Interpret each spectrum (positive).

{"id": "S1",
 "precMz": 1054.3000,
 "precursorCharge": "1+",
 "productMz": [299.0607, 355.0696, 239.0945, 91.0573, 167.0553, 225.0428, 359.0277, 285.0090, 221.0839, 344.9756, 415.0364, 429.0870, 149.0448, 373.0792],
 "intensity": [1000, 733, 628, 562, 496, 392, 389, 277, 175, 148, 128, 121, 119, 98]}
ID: Reads as siloxane background ion. Confidence 0.95. tR 11.7 min.

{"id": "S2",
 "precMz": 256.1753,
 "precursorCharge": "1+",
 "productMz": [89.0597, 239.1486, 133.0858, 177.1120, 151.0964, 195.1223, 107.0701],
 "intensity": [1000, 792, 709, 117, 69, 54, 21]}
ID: [M+NH4]+ of C10H22O6; probably pentaethylene glycol, OCCOCCOCCOCCOCCO or a near isomer. Class: Organooxygen compounds. Confidence 0.75. tR 11.7 min.
Ranked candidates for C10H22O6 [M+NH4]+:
pentaethylene glycol, OCCOCCOCCOCCOCCO 46%
none of these 54%
Fragment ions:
89.0597: C4H9O2+
133.0858: C6H13O3+
151.0964: C6H15O4+
177.1120: C8H17O4+ (loss of C2H9NO2)
195.1223: C8H19O5+ (loss of C2H7NO)
239.1486: C10H23O6+ (loss of NH3)

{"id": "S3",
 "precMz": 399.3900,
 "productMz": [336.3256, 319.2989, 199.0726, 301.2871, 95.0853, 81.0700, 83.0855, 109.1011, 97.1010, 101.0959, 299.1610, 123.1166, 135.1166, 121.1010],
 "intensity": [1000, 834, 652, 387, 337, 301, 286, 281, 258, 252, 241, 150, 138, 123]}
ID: Low-mass fragments fit 135.1166 C10H15+, 123.1166 C9H15+, 121.1010 C9H13+, 109.1011 C8H13+, 101.0959 C6H13O+, 97.1010 C7H13+, 95.0853 C7H11+, 83.0855 C6H11+, 81.0700 C6H9+. tR 11.7 min.

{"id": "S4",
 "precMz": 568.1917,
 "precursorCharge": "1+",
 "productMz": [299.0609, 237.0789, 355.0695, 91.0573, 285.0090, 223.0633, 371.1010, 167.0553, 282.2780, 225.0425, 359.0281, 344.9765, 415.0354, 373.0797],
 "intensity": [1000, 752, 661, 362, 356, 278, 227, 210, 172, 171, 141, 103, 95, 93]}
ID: Reads as siloxane background ion. Confidence 0.95. tR 11.8 min.

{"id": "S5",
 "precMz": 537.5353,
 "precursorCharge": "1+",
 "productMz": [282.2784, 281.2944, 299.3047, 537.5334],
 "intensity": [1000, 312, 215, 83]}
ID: [M+H]+ of C34H68N2O2; probably N-[2-(hexadecanoylamino)ethyl]hexadecanamide, CCCCCCCCCCCCCCCC(=O)NCCNC(=O)CCCCCCCCCCCCCCC or a near isomer. Confidence 0.73. tR 11.8 min.
Ranked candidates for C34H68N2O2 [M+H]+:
N-[2-(hexadecanoylamino)ethyl]hexadecanamide, CCCCCCCCCCCCCCCC(=O)NCCNC(=O)CCCCCCCCCCCCCCC 73%
2-hexyl-N-[2-(2-hexyldecanoylamino)ethyl]decanamide, CCCCCCCCC(CCCCCC)C(=O)NCCNC(=O)C(CCCCCC)CCCCCCCC 4%
none of these 23%
Fragment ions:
281.2944: C18H37N2+
282.2784: C18H36NO+
299.3047: C18H39N2O+
537.5334: C34H69N2O2+ (precursor)

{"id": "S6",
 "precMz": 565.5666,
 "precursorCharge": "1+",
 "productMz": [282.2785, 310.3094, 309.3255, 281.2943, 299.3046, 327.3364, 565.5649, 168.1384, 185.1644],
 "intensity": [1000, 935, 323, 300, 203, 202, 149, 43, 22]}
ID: [M+H]+ of C36H72N2O2; probably N-[2-(hexadecanoylamino)ethyl]octadecanamide, CCCCCCCCCCCCCCCCCC(=O)NCCNC(=O)CCCCCCCCCCCCCCC or a near isomer. Confidence 0.73. tR 11.8 min.
Ranked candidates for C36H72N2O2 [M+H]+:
N-[2-(hexadecanoylamino)ethyl]octadecanamide, CCCCCCCCCCCCCCCCCC(=O)NCCNC(=O)CCCCCCCCCCCCCCC 73%
none of these 27%
Fragment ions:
168.1384: C10H18NO+
281.2943: C18H37N2+
282.2785: C18H36NO+
299.3046: C18H39N2O+
309.3255: C20H41N2+
310.3094: C20H40NO+
327.3364: C20H43N2O+
565.5649: C36H73N2O2+ (precursor)

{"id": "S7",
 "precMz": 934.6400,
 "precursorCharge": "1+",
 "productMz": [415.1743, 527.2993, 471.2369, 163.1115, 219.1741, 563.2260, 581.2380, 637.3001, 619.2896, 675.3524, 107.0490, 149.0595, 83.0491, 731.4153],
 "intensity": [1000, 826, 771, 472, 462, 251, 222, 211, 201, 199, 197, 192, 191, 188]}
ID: Likely CC(C)(C)c1cc(CCC(=O)OCC(CO)(COC(=O)CCc2cc(C(C)(C)C)c(O)c(C(C)(C)C)c2)COC(=O)CCc2cc(C(C)(C)C)c(O)c(C(C)(C)C)c2)cc(C(C)(C)C)c1O (C56H84O10, [M+NH4]+). Confidence 0.75. tR 11.8 min.
Ranked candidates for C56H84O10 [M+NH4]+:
CC(C)(C)c1cc(CCC(=O)OCC(CO)(COC(=O)CCc2cc(C(C)(C)C)c(O)c(C(C)(C)C)c2)COC(=O)CCc2cc(C(C)(C)C)c(O)c(C(C)(C)C)c2)cc(C(C)(C)C)c1O 75%
none of these 25%
Fragment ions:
83.0491: C5H7O+
107.0490: C7H7O+ hydroxybenzyl
149.0595: C9H9O2+
163.1115: C11H15O+
219.1741: C15H23O+
415.1743: C23H27O7+
471.2369: C27H35O7+
527.2993: C31H43O7+
581.2380: C32H37O10+
637.3001: C36H45O10+

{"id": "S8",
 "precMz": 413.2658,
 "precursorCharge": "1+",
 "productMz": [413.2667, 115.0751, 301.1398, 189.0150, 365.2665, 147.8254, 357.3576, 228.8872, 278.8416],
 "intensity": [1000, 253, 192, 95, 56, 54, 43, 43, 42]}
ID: [M+Na]+ of C24H38O4; a weak lead is Dioctyl Phthalate, CCCCCCCCOC(=O)c1ccccc1C(=O)OCCCCCCCC or something close to it. Confidence 0.61. tR 11.8 min.
Ranked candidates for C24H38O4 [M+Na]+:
Dioctyl Phthalate, CCCCCCCCOC(=O)c1ccccc1C(=O)OCCCCCCCC 61%
Diisooctyl phthalate, CC(C)CCCCCOC(=O)c1ccccc1C(=O)OCCCCCC(C)C 8%
none of these 31%
Fragment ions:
115.0751: C6H11O2+
189.0150: C8H6NaO4+
301.1398: C16H22NaO4+
413.2667: C24H38NaO4+ (precursor)

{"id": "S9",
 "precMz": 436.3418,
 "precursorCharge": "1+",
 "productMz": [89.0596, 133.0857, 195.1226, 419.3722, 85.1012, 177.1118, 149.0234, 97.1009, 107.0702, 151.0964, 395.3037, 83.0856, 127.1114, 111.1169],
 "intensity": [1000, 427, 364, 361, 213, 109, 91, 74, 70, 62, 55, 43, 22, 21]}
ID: Ion formula probably C26H46NO4+. A better scan would help confirm this. Confidence 0.82. tR 11.9 min.
Fragment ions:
83.0856: C6H11+
85.1012: C6H13+
97.1009: C7H13+
107.0702: C4H11O3+
149.0234: C8H5O3+
151.0964: C6H15O4+

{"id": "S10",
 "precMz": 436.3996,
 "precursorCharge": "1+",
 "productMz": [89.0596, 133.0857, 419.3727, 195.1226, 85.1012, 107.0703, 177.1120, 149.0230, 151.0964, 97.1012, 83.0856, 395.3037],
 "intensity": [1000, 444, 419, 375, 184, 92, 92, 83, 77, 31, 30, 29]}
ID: [M+NH4]+ of C24H50O5; probably 2-[2-[2-(2-hexadecoxyethoxy)ethoxy]ethoxy]ethanol, CCCCCCCCCCCCCCCCOCCOCCOCCOCCO or a near isomer. Class: Organooxygen compounds. Confidence 0.73. tR 11.9 min.
Ranked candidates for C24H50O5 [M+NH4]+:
2-[2-[2-(2-hexadecoxyethoxy)ethoxy]ethoxy]ethanol, CCCCCCCCCCCCCCCCOCCOCCOCCOCCO 73%
none of these 27%
Fragment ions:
85.1012: C6H13+
107.0703: C4H11O3+
151.0964: C6H15O4+
195.1226: C8H19O5+
419.3727: C24H51O5+ (loss of NH3)

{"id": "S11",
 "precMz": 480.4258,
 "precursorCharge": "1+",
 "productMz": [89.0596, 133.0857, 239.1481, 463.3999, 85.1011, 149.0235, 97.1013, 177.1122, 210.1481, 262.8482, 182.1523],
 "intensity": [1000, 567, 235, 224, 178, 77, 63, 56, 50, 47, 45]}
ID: [M+NH4]+ of C26H54O6; a weak lead is 2-[2-[2-[2-(2-hexadecoxyethoxy)ethoxy]ethoxy]ethoxy]ethanol, CCCCCCCCCCCCCCCCOCCOCCOCCOCCOCCO or something close to it. Confidence 0.68. tR 11.9 min.
Ranked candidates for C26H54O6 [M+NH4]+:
2-[2-[2-[2-(2-hexadecoxyethoxy)ethoxy]ethoxy]ethoxy]ethanol, CCCCCCCCCCCCCCCCOCCOCCOCCOCCOCCO 68%
none of these 32%
Fragment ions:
85.1011: C6H13+
97.1013: C7H13+
210.1481: C12H20NO2+
239.1481: C10H23O6+
463.3999: C26H55O6+ (loss of NH3)

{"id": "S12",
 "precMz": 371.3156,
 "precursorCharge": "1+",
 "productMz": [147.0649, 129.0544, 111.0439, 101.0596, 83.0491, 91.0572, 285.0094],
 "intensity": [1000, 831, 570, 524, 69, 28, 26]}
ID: Likely Di(2-ethylhexyl) adipate, CCCCC(CC)COC(=O)CCCCC(=O)OCC(CC)CCCC (C22H42O4, [M+H]+). Confidence 0.75. tR 11.9 min.
Ranked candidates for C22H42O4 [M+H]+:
Di(2-ethylhexyl) adipate, CCCCC(CC)COC(=O)CCCCC(=O)OCC(CC)CCCC 75%
Dioctyl adipate, CCCCCCCCOC(=O)CCCCC(=O)OCCCCCCCC 7%
none of these 18%
Fragment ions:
83.0491: C5H7O+
101.0596: C5H9O2+
111.0439: C6H7O2+
129.0544: C6H9O3+
147.0649: C6H11O4+

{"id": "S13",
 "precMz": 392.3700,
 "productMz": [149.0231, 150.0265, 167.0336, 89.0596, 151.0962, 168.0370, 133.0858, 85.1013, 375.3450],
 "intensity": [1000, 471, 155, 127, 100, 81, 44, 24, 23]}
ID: Low-mass fragments fit 151.0962 C6H15O4+, 89.0596 C4H9O2+. tR 11.9 min.

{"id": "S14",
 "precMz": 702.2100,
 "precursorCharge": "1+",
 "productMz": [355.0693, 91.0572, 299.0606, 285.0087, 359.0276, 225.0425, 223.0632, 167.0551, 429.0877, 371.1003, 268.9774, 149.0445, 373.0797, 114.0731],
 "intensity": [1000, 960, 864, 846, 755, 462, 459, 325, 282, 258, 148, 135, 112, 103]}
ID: Reads as siloxane background ion. Confidence 0.95. tR 11.9 min.

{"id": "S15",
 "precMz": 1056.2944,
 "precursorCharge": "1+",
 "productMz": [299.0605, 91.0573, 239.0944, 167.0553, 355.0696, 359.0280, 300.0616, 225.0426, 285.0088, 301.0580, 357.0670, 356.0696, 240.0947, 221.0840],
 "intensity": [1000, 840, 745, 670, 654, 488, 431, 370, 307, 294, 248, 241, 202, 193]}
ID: Reads as siloxane background ion. Confidence 0.95. tR 11.9 min.
